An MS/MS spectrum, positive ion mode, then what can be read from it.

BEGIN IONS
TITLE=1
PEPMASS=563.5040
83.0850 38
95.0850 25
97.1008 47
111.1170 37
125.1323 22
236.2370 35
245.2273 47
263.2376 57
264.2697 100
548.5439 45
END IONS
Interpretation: Tentative composition C36H67O4+. A better scan would help confirm this. RT 538 s.

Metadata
Instrument: maXis
Run type: blank
Data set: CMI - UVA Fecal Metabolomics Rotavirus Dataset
Tags: CMI, GNPS, Fecal, Metabolomics
